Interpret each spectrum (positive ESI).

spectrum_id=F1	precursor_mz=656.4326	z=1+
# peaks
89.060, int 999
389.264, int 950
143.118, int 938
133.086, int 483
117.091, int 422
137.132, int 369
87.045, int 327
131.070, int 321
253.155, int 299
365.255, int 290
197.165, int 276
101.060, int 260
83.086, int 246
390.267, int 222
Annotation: Small ions: 137.132 C10H17+, 101.060 C5H9O2+, 89.060 C4H9O2+, 87.045 C4H7O2+, 83.086 C6H11+. Formula: undetermined. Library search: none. tR 268 s.

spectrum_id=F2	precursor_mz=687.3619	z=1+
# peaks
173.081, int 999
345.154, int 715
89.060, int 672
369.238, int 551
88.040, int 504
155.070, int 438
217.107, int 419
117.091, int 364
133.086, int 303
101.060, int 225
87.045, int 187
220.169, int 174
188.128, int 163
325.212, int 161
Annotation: Small ions: 101.060 C5H9O2+, 89.060 C4H9O2+, 88.040 C3H6NO2+, 87.045 C4H7O2+. Formula: undetermined. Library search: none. tR 267 s.

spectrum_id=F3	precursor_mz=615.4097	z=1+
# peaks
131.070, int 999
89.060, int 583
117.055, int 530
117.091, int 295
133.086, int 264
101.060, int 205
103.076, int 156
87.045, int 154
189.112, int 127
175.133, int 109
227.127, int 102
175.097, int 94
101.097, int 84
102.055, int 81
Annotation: Tentative formulas, best first: C33H59O10+ 0.64. If right, neutral C33H58O10, [M+H]+. Assuming C33H59O10+: fragments: 227.127 C12H19O4+, 189.112 C9H17O4+, 175.133 C9H19O3+, 175.097 C8H15O4+, 131.070 C6H11O3+, 117.091 C6H13O2+, 117.055 C5H9O3+, 103.076 C5H11O2+, 101.097 C6H13O+, 101.060 C5H9O2+, 89.060 C4H9O2+, 87.045 C4H7O2+. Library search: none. tR 262 s.

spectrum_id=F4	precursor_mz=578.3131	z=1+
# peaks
213.112, int 999 C11H17O4+
227.128, int 992 C12H19O4+
89.060, int 434 C4H9O2+
199.096, int 366 C10H15O4+
83.086, int 358 C6H11+
189.112, int 355 C9H17O4+
175.096, int 350 C8H15O4+
387.201, int 342 C19H31O8+
125.096, int 333 C8H13O+
143.070, int 312 C7H11O3+
373.185, int 295 C18H29O8+
401.217, int 292 C20H33O8+
525.269, int 254 C27H41O10+
543.280, int 200 C27H43O11+
Annotation: Ion formula probably C27H48NO12+. tR 265 s.

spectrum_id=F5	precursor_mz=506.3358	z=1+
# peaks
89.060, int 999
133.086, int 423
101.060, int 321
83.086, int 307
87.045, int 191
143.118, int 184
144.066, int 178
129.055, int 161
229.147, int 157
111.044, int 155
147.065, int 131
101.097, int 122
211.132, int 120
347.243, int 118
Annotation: Small ions: 144.066 C6H10NO3+, 101.097 C6H13O+, 101.060 C5H9O2+, 89.060 C4H9O2+, 87.045 C4H7O2+, 83.086 C6H11+. Formula: undetermined. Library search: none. tR 260 s.

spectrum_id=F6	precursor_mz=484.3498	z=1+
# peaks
101.060, int 999 C5H9O2+
89.060, int 272 C4H9O2+
133.086, int 132
117.091, int 98 C6H13O2+
87.045, int 56 C4H7O2+
83.086, int 52 C6H11+
102.064, int 50
177.112, int 50
143.118, int 47
81.070, int 39
95.086, int 37
125.096, int 37
175.135, int 32
97.102, int 28
Annotation: Likely formula C23H46O9 ([M+NH4]+, ion C23H50NO9+). Confidence 0.84. tR 268 s.

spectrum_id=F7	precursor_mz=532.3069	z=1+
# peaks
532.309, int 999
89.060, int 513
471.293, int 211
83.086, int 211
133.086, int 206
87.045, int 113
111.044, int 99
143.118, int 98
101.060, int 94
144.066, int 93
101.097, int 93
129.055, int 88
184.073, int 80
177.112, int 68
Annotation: Small ions: 144.066 C6H10NO3+, 111.044 C6H7O2+, 101.097 C6H13O+, 101.060 C5H9O2+, 89.060 C4H9O2+, 87.045 C4H7O2+, 83.086 C6H11+. Formula: undetermined. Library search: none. tR 267 s.

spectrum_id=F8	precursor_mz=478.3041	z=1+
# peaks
89.060, int 999 C4H9O2+
101.060, int 585 C5H9O2+
229.143, int 521 C12H21O4+
125.096, int 516 C8H13O+
245.138, int 493 C12H21O5+
83.086, int 463 C6H11+
443.265, int 456 C23H39O8+
133.086, int 420
255.159, int 401 C14H23O4+
189.112, int 385 C9H17O4+
273.169, int 385 C14H25O5+
227.131, int 369 C15H17NO+•
217.143, int 293 C11H21O4+
111.044, int 276 C6H7O2+
Annotation: Ion formula probably C23H44NO9+. Confidence 0.67. tR 269 s.

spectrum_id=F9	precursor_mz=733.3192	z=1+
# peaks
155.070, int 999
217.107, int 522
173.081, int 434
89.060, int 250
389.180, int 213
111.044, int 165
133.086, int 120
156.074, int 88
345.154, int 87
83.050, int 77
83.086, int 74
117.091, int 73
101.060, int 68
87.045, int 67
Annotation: Small ions: 101.060 C5H9O2+, 89.060 C4H9O2+, 87.045 C4H7O2+, 83.086 C6H11+, 83.050 C5H7O+. Tentative formulas, best first: C41H49O12+ 0.15. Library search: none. tR 259 s.

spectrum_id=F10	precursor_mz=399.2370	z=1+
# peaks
109.101, int 999 C8H13+
125.096, int 840 C8H13O+
399.238, int 656 precursor
97.102, int 639 C7H13+
189.112, int 549 C9H17O4+
83.086, int 450 C6H11+
227.127, int 412 C12H19O4+
81.070, int 340 C6H9+
95.086, int 287 C7H11+
107.086, int 273 C8H11+
173.118, int 222 C9H17O3+
93.070, int 173 C7H9+
111.044, int 166 C6H7O2+
89.060, int 147 C4H9O2+
Annotation: Likely formula C21H34O7 ([M+H]+, ion C21H35O7+). Confidence 0.71. tR 261 s.

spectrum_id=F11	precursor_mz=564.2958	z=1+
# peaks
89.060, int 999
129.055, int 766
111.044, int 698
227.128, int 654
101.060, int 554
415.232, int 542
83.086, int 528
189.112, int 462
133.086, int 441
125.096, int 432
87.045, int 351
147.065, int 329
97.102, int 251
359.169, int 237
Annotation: Small ions: 101.060 C5H9O2+, 97.102 C7H13+, 89.060 C4H9O2+, 87.045 C4H7O2+, 83.086 C6H11+. Tentative formulas, best first: C33H42NO7+ 0.49. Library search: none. tR 263 s.

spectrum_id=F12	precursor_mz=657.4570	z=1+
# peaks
117.091, int 999 C6H13O2+
216.123, int 888
89.060, int 558
175.133, int 409 C9H19O3+
133.086, int 236
87.045, int 171 C4H7O2+
115.076, int 146 C6H11O2+
233.175, int 143 C12H25O4+
101.060, int 135 C5H9O2+
131.070, int 124 C6H11O3+
227.127, int 119 C10H20NaO4+
217.126, int 117
83.086, int 106 C6H11+
143.118, int 98
Annotation: Ion formula probably C34H66NaO10+. The call may need more than this one scan. Confidence 0.68. tR 264 s.
Ranked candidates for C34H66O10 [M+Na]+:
- CCCCCCCCCCCCCCCCCC(=O)OCCOCCOCCOCCOCCOCCOCCOC(C)=O (41%)
- none of these (59%)

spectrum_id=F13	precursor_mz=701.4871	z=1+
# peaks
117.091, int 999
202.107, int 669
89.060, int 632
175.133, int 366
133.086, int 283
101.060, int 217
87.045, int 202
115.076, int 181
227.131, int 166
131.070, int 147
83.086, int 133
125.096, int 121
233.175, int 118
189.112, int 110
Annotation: Small ions: 101.060 C5H9O2+, 89.060 C4H9O2+, 87.045 C4H7O2+, 83.086 C6H11+. Tentative formulas, best first: C37H70N2O8P+ 0.11. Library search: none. tR 268 s.

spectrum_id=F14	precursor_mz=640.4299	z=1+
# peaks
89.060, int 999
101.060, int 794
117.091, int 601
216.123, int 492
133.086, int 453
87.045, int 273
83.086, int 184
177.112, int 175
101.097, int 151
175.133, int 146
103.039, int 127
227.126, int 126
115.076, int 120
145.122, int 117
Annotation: Small ions: 103.039 C4H7O3+, 101.097 C6H13O+, 101.060 C5H9O2+, 89.060 C4H9O2+, 87.045 C4H7O2+, 83.086 C6H11+. Formula: undetermined. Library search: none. tR 265 s.

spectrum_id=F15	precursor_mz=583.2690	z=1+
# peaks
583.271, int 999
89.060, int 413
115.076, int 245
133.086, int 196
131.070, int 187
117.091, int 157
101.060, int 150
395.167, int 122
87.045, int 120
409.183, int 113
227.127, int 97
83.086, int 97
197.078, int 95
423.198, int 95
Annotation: Small ions: 101.060 C5H9O2+, 89.060 C4H9O2+, 87.045 C4H7O2+, 83.086 C6H11+. Formula: undetermined. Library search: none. tR 265 s.

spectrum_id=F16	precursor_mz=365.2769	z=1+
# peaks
365.277, int 999 precursor
126.053, int 540 C4H9NNaO2+
307.272, int 539 C17H36N2NaO+
262.214, int 441 C15H29NNaO+
117.091, int 320 C6H13O2+
240.232, int 283 C15H30NO+
81.070, int 247 C6H9+
152.143, int 245 C10H18N+
95.086, int 230 C7H11+
115.076, int 209 C6H11O2+
109.101, int 198 C8H13+
83.086, int 197 C6H11+
107.086, int 170 C8H11+
101.060, int 153 C5H9O2+
Annotation: Tentatively Lauramidopropyl betaine, CCCCCCCCCCCC(=O)NCCC[N+](C)(C)CC(=O)[O-] or a related isomer (C19H38N2O3, [M+Na]+). Confidence 0.61. tR 260 s.
Ranked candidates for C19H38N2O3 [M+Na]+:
- Lauramidopropyl betaine, CCCCCCCCCCCC(=O)NCCC[N+](C)(C)CC(=O)[O-] (61%)
- methyl (2S)-6-amino-2-(dodecanoylamino)hexanoate, CCCCCCCCCCCC(=O)NC(CCCCN)C(=O)OC (3%)
- none of these (36%)

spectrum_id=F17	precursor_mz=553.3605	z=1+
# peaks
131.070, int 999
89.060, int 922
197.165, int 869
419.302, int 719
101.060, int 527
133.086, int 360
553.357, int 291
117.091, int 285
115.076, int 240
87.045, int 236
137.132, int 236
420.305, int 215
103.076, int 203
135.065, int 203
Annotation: Small ions: 137.132 C10H17+, 103.076 C5H11O2+, 101.060 C5H9O2+, 89.060 C4H9O2+, 87.045 C4H7O2+. Tentative formulas, best first: C26H54N2O8P+ 0.08. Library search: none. tR 266 s.

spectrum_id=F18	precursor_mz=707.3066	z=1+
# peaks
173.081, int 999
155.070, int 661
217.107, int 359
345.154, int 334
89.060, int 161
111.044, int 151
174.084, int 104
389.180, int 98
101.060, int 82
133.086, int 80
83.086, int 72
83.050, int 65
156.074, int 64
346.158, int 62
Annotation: Small ions: 101.060 C5H9O2+, 89.060 C4H9O2+, 83.086 C6H11+, 83.050 C5H7O+. Formula: undetermined. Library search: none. tR 259 s.

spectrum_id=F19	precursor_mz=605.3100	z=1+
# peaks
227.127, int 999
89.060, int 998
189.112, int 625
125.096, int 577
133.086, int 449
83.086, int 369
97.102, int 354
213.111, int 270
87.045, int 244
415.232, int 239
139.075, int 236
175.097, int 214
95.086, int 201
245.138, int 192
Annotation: Small ions: 97.102 C7H13+, 95.086 C7H11+, 89.060 C4H9O2+, 87.045 C4H7O2+, 83.086 C6H11+. Tentative formulas, best first: C36H45O8+ 0.48. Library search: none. tR 263 s.

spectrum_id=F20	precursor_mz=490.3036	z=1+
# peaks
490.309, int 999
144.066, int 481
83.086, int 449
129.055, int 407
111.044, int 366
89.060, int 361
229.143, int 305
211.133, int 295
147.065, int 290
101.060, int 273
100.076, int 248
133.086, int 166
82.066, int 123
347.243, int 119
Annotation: Small ions: 144.066 C6H10NO3+, 101.060 C5H9O2+, 100.076 C5H10NO+, 89.060 C4H9O2+, 83.086 C6H11+, 82.066 C5H8N+. Tentative formulas, best first: C24H44NO9+ 0.14. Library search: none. tR 259 s.

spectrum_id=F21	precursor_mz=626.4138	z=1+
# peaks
152.143, int 999 C10H18N+
89.060, int 481 C4H9O2+
133.086, int 219
173.081, int 164 C8H13O4+
101.060, int 159 C5H9O2+
309.217, int 137
345.154, int 123
131.070, int 122 C6H11O3+
87.045, int 115 C4H7O2+
153.147, int 111
83.086, int 90 C6H11+
177.112, int 74
217.107, int 74 C10H17O5+
143.118, int 73
Annotation: Ion formula probably C30H60NO12+. The call may need more than this one scan. Confidence 0.53. tR 269 s.

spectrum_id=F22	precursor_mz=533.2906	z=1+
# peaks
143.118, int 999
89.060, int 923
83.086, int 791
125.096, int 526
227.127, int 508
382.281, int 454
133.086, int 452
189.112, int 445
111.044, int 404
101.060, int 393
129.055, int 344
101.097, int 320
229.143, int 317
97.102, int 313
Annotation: Small ions: 101.097 C6H13O+, 101.060 C5H9O2+, 97.102 C7H13+, 89.060 C4H9O2+, 83.086 C6H11+. Formula: undetermined. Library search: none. tR 259 s.

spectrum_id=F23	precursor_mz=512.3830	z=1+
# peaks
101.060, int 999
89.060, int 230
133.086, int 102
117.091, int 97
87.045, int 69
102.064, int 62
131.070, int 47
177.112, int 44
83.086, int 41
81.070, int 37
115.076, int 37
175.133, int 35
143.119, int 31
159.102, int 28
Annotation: Small ions: 101.060 C5H9O2+, 89.060 C4H9O2+, 87.045 C4H7O2+. Formula: undetermined. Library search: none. tR 264 s.

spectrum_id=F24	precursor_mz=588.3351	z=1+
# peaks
170.118, int 999 C9H16NO2+
227.128, int 603 C12H19O4+
89.060, int 556 C4H9O2+
125.096, int 338 C8H13O+
213.112, int 300 C11H17O4+
156.102, int 266 C8H14NO2+
400.233, int 266 C20H34NO7+
133.086, int 250
189.112, int 240 C9H17O4+
139.075, int 229 C8H11O2+
83.086, int 223 C6H11+
97.102, int 209 C7H13+
153.091, int 166 C9H13O2+
107.086, int 164 C8H11+
Annotation: Ion formula probably C29H50NO11+. Confidence 0.59. tR 266 s.

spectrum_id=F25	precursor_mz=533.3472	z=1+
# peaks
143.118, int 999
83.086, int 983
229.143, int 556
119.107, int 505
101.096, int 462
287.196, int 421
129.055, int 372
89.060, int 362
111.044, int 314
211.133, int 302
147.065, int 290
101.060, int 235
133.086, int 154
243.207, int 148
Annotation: Small ions: 119.107 C6H15O2+, 101.096 C6H13O+, 101.060 C5H9O2+, 89.060 C4H9O2+, 83.086 C6H11+. Formula: undetermined. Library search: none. tR 262 s.

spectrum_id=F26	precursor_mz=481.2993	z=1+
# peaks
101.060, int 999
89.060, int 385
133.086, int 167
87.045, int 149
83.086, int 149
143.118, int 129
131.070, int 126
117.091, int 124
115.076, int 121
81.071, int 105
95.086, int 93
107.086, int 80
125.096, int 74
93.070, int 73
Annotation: Small ions: 107.086 C8H11+, 101.060 C5H9O2+, 95.086 C7H11+, 93.070 C7H9+, 89.060 C4H9O2+, 87.045 C4H7O2+, 83.086 C6H11+, 81.071 C6H9+. Formula: undetermined. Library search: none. tR 267 s.

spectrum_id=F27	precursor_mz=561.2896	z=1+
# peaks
227.128, int 999 C12H19O4+
213.112, int 759 C11H17O4+
83.086, int 411 C6H11+
125.096, int 409 C8H13O+
189.112, int 407 C9H17O4+
89.060, int 361 C4H9O2+
175.096, int 335 C8H15O4+
143.070, int 297 C7H11O3+
199.096, int 269 C10H15O4+
373.185, int 268 C18H29O8+
97.102, int 238 C7H13+
387.201, int 216 C19H31O8+
401.217, int 207 C20H33O8+
133.086, int 194
Annotation: Ion formula probably C27H45O12+. tR 265 s.

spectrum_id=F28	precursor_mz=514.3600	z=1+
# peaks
117.091, int 999 C6H13O2+
89.060, int 907 C4H9O2+
133.086, int 436
175.133, int 395 C9H19O3+
115.076, int 302 C6H11O2+
87.045, int 234 C4H7O2+
101.060, int 229 C5H9O2+
83.086, int 167 C6H11+
131.070, int 146 C6H11O3+
101.096, int 139 C6H13O+
233.174, int 136 C12H25O4+
125.096, int 135 C8H13O+
177.112, int 129
143.119, int 120
Annotation: Likely formula C24H48O10 ([M+NH4]+, ion C24H52NO10+). A better scan would help confirm this. Confidence 0.74. tR 268 s.
Ranked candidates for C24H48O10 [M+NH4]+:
- CCCCCCCC(=O)OCCOCCOCCOCCOCCOCCOCCOCCO (49%)
- none of these (51%)

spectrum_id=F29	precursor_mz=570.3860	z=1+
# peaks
131.070, int 999 C6H11O3+
115.076, int 202 C6H11O2+
89.060, int 190 C4H9O2+
117.091, int 173 C6H13O2+
103.076, int 144 C5H11O2+
101.060, int 127 C5H9O2+
133.086, int 92
189.112, int 88 C9H17O4+
187.096, int 74 C9H15O4+
175.133, int 69 C9H19O3+
97.065, int 68 C6H9O+
87.045, int 63 C4H7O2+
132.074, int 61
125.096, int 42 C8H13O+
Annotation: Ion formula probably C27H56NO11+. Confidence 0.64. tR 265 s.

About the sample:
Listed for the study as a whole: Homo sapiens, environmental samples
Acquired on: Orbitrap (Q-Exactive)
Study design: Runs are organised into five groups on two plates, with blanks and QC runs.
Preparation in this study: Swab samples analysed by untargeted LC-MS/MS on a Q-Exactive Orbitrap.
Material: swab
MassIVE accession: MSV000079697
